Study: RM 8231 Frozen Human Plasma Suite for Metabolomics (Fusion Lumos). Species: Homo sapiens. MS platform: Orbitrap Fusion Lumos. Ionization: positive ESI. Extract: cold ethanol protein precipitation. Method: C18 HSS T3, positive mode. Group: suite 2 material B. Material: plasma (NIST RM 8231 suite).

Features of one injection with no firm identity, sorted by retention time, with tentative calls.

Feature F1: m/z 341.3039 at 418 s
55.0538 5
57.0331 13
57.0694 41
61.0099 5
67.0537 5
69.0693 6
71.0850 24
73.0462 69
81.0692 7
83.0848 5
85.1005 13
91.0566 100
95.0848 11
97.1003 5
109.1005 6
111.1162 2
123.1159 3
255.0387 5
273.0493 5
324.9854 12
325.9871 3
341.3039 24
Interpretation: The ion is C21H41O3+. This scan alone may not settle the call. Much of the strong signal is not assigned to this ion.

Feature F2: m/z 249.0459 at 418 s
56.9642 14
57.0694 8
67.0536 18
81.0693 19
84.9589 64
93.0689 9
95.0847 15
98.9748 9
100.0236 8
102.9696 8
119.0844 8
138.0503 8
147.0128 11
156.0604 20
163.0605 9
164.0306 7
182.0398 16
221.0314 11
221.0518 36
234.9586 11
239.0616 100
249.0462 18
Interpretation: By mass alone: 67.0536 C5H7+. No confident formula. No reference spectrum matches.

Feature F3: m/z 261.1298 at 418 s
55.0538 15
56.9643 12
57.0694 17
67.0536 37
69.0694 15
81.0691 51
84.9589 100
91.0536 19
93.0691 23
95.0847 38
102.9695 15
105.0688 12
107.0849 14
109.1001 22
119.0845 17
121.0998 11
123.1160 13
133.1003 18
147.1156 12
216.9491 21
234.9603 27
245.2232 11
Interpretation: The ion is C10H22NaO6+. Likely class: Organooxygen compounds. Another ion of the same compound would help confirm this.
Fragment ions: m/z 55.0538 C4H7+ | m/z 57.0694 C4H9+ | m/z 67.0536 C5H7+ | m/z 69.0694 C5H9+ | m/z 81.0691 C6H9+ | m/z 91.0536 C7H7+ | m/z 93.0691 C7H9+ | m/z 95.0847 C7H11+ | m/z 105.0688 C8H9+ | m/z 107.0849 C8H11+ | m/z 109.1001 C8H13+ | m/z 119.0845 C9H11+ | m/z 121.0998 C9H13+ | m/z 123.1160 C9H15+ | m/z 133.1003 C10H13+
